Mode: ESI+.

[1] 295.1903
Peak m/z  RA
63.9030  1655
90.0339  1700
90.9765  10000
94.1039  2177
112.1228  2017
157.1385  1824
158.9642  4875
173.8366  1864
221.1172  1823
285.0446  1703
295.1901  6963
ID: Tentative composition C17H27O4+. This ion alone may not settle the call. Much of the strong signal is not assigned to this ion. The spectrum may be mixed. Retention time: 26.1 min. Energy setting: 21.

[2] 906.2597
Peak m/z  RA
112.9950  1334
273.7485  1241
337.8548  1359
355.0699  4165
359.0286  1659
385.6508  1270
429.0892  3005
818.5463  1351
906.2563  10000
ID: Likely siloxane background ion. This scan alone may not settle the call. Confidence 0.93. Retention time: 26.1 min. Energy setting: 21.

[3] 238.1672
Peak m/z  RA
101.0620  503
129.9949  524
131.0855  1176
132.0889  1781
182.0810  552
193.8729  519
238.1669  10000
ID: Composition C18H21+; not identified further. The selected precursor is its M+1 isotope peak. Retention time: 26.1 min. Energy setting: 21.

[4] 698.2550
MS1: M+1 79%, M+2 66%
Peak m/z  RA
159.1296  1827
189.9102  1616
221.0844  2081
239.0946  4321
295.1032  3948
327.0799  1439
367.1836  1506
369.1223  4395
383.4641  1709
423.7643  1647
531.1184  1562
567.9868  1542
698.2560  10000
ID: Likely siloxane background ion. This scan alone may not settle the call. Confidence 0.93. Retention time: 26.2 min. Energy setting: 21.

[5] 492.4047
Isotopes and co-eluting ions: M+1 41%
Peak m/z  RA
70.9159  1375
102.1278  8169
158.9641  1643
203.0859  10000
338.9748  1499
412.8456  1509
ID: Tentative composition C30H54NO4+. Retention time: 26.1 min. Energy setting: 21.

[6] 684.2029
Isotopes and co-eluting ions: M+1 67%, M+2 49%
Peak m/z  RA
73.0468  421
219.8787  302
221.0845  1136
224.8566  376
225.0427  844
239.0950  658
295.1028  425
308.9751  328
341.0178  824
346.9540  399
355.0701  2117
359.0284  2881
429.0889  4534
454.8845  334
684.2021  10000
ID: Likely siloxane background ion. Confidence 0.95. Retention time: 26.2 min. Energy setting: 21.

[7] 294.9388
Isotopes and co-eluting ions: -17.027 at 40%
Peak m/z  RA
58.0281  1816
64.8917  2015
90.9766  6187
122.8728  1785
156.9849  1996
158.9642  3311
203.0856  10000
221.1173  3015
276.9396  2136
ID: Probably not a sample metabolite as such: salt cluster ion, C4O4F6Na3+. Confidence 0.96. Retention time: 26.2 min. Energy setting: 21.

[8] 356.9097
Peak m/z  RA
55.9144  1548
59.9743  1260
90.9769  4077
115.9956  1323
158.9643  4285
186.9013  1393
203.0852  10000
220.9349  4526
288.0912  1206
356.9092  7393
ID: Likely inorganic or metal-containing ion. Confidence 0.80. Retention time: 26.1 min. Energy setting: 21.

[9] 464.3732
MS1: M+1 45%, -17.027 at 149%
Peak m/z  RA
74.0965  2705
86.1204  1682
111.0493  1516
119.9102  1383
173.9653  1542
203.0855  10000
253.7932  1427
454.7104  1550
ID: Tentative composition C28H50NO4+. Retention time: 26.1 min. Energy setting: 21.

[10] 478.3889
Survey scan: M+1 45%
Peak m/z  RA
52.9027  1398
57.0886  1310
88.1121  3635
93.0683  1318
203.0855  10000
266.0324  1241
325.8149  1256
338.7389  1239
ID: Tentative composition C29H52NO4+. Retention time: 26.2 min. Energy setting: 21.

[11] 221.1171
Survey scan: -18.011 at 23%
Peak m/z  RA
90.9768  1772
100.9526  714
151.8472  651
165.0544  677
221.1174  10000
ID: Neutral losses: C4H8 to 165.0544. Tentative composition C13H17O3+. May be an in-source fragment. Retention time: 26.2 min. Energy setting: 21.

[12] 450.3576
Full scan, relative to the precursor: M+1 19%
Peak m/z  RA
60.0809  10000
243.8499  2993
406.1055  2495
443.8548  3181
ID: Tentative composition C27H48NO4+. Confidence 0.62. Retention time: 26.1 min. Energy setting: 21.

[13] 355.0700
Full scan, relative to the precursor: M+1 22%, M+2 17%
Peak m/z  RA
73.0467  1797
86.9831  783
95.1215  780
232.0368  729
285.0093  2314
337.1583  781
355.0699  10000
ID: Likely siloxane background ion. This scan alone may not settle the call. Confidence 0.93. Retention time: 26.1 min. Energy setting: 21.

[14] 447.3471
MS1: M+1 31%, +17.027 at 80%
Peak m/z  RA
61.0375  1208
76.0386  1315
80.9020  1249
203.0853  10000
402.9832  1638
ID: Tentative composition C28H47O4+. Retention time: 26.2 min. Energy setting: 21.

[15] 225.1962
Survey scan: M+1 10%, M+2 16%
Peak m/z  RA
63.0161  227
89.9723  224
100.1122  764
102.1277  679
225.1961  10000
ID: Ion C13H25N2O+, likely [M+H]+ of C13H24N2O; structure open. Confidence 0.76. Retention time: 26.1 min. Energy setting: 21.
Candidates for C13H24N2O [M+H]+, with the chance of each: Dicyclohexylurea, O=C(NC1CCCCC1)NC1CCCCC1: 36% | none of these: 64%

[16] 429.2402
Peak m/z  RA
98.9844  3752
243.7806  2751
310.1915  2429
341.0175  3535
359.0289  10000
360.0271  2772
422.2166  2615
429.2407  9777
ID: Likely siloxane background ion. This scan alone may not settle the call. Confidence 0.93. The spectrum may be mixed. Retention time: 26.2 min. Energy setting: 21.

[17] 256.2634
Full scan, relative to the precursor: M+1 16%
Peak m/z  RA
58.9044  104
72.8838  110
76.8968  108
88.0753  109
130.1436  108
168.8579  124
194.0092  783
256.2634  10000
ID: Tentative composition C16H34NO+. Retention time: 26.1 min. Energy setting: 21.

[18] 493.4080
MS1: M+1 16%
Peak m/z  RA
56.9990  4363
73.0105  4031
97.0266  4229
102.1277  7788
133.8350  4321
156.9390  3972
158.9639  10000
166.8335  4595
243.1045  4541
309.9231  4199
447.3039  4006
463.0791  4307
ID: Tentative composition C30H54NO4+. The selected precursor is its M+1 isotope peak. Retention time: 26.2 min. Energy setting: 21.

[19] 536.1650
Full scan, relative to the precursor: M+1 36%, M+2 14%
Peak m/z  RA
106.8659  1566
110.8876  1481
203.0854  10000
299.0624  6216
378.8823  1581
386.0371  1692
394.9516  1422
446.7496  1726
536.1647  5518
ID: Likely siloxane background ion. This scan alone may not settle the call. Confidence 0.93. Retention time: 26.1 min. Energy setting: 21.

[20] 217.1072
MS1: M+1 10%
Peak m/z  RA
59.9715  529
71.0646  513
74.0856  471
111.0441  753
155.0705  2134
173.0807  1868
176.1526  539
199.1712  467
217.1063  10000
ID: Tentative composition C10H17O5+. This spectrum alone may not be enough to confirm it. Confidence 0.80. Retention time: 26.1 min. Energy setting: 21.
Candidates, with the chance of each: bis(2-hydroxyethyl) hexanedioate, O=C(CCCCC(=O)OCCO)OCCO as [M+H-H2O]+: 10% | Lactone G (AA-DEG), O=C1CCCCC(=O)OCCOCCO1 as [M+H]+: 10% | 6-[2-(2-hydroxyethoxy)ethoxy]-6-oxohexanoic acid, O=C(O)CCCCC(=O)OCCOCCO as [M+H-H2O]+: 7% | none of these: 73%

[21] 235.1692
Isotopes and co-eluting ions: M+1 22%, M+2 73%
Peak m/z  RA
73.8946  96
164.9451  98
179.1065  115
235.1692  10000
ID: Neutral losses: C4H8 to 179.1065. Tentative composition C15H23O2+. Retention time: 26.2 min. Energy setting: 21.

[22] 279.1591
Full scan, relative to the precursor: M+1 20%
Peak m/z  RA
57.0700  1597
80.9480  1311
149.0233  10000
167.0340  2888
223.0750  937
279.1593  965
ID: Tentatively MEHP, CCCCC(CC)COC(=O)c1ccccc1C(=O)O (C16H22O4, [M+H]+). Likely class: Benzene and substituted derivatives. Confidence 0.66. Retention time: 26.1 min. Energy setting: 21.
Candidates for C16H22O4 [M+H]+, with the chance of each: MEHP, CCCCC(CC)COC(=O)c1ccccc1C(=O)O: 66% | Octyl hydrogen phthalate, CCCCCCCCOC(=O)c1ccccc1C(=O)O: 4% | none of these: 30%

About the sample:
Organism or sample type: Homo sapiens; human cytomegalovirus
Acquired on: Thermo Orbitrap Exploris 240
Strain: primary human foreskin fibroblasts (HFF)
Time: 72 hours post infection
Material: cultured primary fibroblast cells
Dose: 100 ug/mL
Treatment: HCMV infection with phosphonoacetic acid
Method: positive mode, reversed phase C18
Study: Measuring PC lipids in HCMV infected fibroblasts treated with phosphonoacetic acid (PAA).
